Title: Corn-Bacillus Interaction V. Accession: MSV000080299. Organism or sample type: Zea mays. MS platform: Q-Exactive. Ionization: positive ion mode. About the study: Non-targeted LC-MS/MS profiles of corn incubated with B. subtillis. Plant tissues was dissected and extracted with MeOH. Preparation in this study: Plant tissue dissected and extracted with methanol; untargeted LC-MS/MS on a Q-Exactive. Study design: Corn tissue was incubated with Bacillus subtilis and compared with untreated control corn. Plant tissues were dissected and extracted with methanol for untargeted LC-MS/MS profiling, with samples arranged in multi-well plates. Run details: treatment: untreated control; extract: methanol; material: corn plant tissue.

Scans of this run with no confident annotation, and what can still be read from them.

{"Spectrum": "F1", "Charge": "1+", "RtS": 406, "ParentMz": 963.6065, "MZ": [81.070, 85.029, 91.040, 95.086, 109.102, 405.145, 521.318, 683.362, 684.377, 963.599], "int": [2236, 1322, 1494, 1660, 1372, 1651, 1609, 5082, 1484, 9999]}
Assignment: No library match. No formula scored well. Fragments with one fitting formula: 91.040 C3H7O3+, 85.029 C4H5O2+, 81.070 C6H9+.

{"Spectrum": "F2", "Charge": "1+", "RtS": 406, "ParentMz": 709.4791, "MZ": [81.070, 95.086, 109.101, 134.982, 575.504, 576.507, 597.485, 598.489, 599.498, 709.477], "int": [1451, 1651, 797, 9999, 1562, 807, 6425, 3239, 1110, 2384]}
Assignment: [M+Na]+ of C38H71O8P; a weak lead is CCCCCC=CCC=CCCCCCCCCCC(=O)OC(COC(=O)CCCCCCCCCCCCC)COP(=O)(O)OC or something close to it. Likely class: Glycerophospholipids.
Assigned peaks: 81.070 C6H9+; 95.086 C7H11+; 109.101 C8H13+; 134.982 CH5NaO4P+; 709.477 C38H71NaO8P+ (precursor)
Chance of each structure for C38H71O8P [M+Na]+: CCCCCC=CCC=CCCCCCCCC(=O)OC(COC(=O)CCCCCCCCCCCCCCC)COP(=O)(O)OC: 0.21; CCCC=CCC=CCCCCCCCC(=O)OC(COC(=O)CCCCCCCCCCCCCCCCC)COP(=O)(O)OC: 0.04; CCCCCC=CCC=CCCCCCCCCCC(=O)OC(COC(=O)CCCCCCCCCCCCC)COP(=O)(O)OC: 0.03; CCCCCCC=CCC=CCCCCCCCC(=O)OC(COC(=O)CCCCCCCCCCCCCC)COP(=O)(O)OC: 0.03; none of these: 0.69

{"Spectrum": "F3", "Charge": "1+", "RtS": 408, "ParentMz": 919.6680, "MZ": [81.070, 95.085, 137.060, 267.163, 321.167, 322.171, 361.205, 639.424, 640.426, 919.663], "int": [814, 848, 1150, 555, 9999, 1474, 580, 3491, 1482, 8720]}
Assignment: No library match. No formula scored well. Fragments with one fitting formula: 95.085 C7H11+, 81.070 C6H9+.

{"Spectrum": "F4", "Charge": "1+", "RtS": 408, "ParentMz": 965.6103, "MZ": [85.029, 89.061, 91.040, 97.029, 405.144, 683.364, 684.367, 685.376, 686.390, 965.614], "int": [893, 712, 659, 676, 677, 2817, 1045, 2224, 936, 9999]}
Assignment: Tentative composition C51H91NaO13P+. A better scan would help confirm this.
Assigned peaks: 85.029 C4H5O2+; 91.040 C3H7O3+; 97.029 C5H5O2+; 405.144 C19H27NaO6P+; 965.614 C51H91NaO13P+ (precursor)

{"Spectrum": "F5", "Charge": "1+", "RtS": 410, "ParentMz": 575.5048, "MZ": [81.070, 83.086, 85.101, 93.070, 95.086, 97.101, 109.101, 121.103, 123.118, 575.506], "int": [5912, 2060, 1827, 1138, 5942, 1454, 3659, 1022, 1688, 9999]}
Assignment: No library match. Candidate ion formulas, none certain: C37H67O4+ 0.57. Top candidate: [M+H]+ of C37H66O4. Assuming C37H67O4+: main product ions: 109.101 C8H13+, 97.101 C7H13+, 95.086 C7H11+, 93.070 C7H9+, 85.101 C6H13+, 83.086 C6H11+, 81.070 C6H9+.

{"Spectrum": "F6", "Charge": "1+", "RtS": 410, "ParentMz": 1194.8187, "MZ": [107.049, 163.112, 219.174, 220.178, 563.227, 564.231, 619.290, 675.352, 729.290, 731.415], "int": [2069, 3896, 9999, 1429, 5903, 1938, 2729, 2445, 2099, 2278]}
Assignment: [M+NH4]+ of C73H108O12, probably Antioxidant 1010, CC(C)(C)c1cc(CCC(=O)OCC(COC(=O)CCc2cc(C(C)(C)C)c(O)c(C(C)(C)C)c2)(COC(=O)CCc2cc(C(C)(C)C)c(O)c(C(C)(C)C)c2)COC(=O)CCc2cc(C(C)(C)C)c(O)c(C(C)(C)C)c2)cc(C(C)(C)C)c1O.
Assigned peaks: 107.049 C7H7O+ hydroxybenzyl; 163.112 C11H15O+; 219.174 C15H23O+ from *Cc1cc(C(C)(C)C)c(O)c(C(C)(C)C)c1; 675.352 C40H51O9+; 729.290 C41H45O12+; 731.415 C44H59O9+
Chance of each structure for C73H108O12 [M+NH4]+: Antioxidant 1010, CC(C)(C)c1cc(CCC(=O)OCC(COC(=O)CCc2cc(C(C)(C)C)c(O)c(C(C)(C)C)c2)(COC(=O)CCc2cc(C(C)(C)C)c(O)c(C(C)(C)C)c2)COC(=O)CCc2cc(C(C)(C)C)c(O)c(C(C)(C)C)c2)cc(C(C)(C)C)c1O: 0.84; none of these: 0.16

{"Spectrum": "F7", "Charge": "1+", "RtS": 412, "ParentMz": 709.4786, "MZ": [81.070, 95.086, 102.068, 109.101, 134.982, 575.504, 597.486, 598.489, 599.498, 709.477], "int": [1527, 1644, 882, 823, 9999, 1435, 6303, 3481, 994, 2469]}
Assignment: [M+Na]+ of C38H71O8P; a weak lead is CCCCCC=CCC=CCCCCCCCCCC(=O)OC(COC(=O)CCCCCCCCCCCCC)COP(=O)(O)OC or something close to it. Likely class: Glycerophospholipids.
Assigned peaks: 81.070 C6H9+; 95.086 C7H11+; 109.101 C8H13+; 134.982 CH5NaO4P+; 599.498 C37H68NaO4+; 709.477 C38H71NaO8P+ (precursor)
Chance of each structure for C38H71O8P [M+Na]+: CCCCCC=CCC=CCCCCCCCC(=O)OC(COC(=O)CCCCCCCCCCCCCCC)COP(=O)(O)OC: 0.21; CCCC=CCC=CCCCCCCCC(=O)OC(COC(=O)CCCCCCCCCCCCCCCCC)COP(=O)(O)OC: 0.04; CCCCCC=CCC=CCCCCCCCCCC(=O)OC(COC(=O)CCCCCCCCCCCCC)COP(=O)(O)OC: 0.03; CCCCCCC=CCC=CCCCCCCCC(=O)OC(COC(=O)CCCCCCCCCCCCCC)COP(=O)(O)OC: 0.03; none of these: 0.69

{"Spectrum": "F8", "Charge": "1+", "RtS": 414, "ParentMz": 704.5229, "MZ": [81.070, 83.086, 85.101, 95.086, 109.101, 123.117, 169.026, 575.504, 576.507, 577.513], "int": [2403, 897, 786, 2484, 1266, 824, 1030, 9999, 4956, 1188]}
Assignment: Likely formula C38H71O8P ([M+NH4]+, ion C38H75NO8P+).
Assigned peaks: 81.070 C6H9+; 83.086 C6H11+; 85.101 C6H13+; 95.086 C7H11+; 109.101 C8H13+; 123.117 C9H15+; 169.026 C4H10O5P+; 575.504 C37H67O4+
Chance of each structure for C38H71O8P [M+NH4]+: CCCCCC=CCC=CCCCCCCCC(=O)OC(COC(=O)CCCCCCCCCCCCCCC)COP(=O)(O)OC: 0.30; CCCCCC=CCC=CCCCCCCCC(=O)OCC(COP(=O)(O)OC)OC(=O)CCCCCCCCCCCCCCC (in silico): 0.04; none of these: 0.66

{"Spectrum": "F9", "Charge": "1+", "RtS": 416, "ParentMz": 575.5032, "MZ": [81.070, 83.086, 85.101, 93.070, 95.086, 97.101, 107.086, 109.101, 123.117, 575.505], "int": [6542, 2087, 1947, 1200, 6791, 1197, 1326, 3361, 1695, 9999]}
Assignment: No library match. Candidate ion formulas, none certain: C37H67O4+ 0.55. Assuming C37H67O4+: main product ions: 123.117 C9H15+, 109.101 C8H13+, 107.086 C8H11+, 97.101 C7H13+, 95.086 C7H11+, 93.070 C7H9+, 85.101 C6H13+, 83.086 C6H11+, 81.070 C6H9+.

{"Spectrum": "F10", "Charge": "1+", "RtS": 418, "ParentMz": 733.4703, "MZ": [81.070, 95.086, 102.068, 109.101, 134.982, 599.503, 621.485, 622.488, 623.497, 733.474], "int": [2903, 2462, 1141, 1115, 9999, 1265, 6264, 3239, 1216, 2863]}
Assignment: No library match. No formula scored well. Fragments with one fitting formula: 109.101 C8H13+, 95.086 C7H11+, 81.070 C6H9+.

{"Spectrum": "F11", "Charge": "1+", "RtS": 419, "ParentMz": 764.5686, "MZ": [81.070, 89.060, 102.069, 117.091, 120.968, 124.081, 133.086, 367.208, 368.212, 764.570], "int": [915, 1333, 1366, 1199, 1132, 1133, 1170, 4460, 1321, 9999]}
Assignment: Tentative composition C42H79NNaO9+. A better scan would help confirm this.
Assigned peaks: 81.070 C6H9+; 117.091 C6H13O2+; 367.208 C18H32NaO6+; 764.570 C42H79NNaO9+ (precursor)
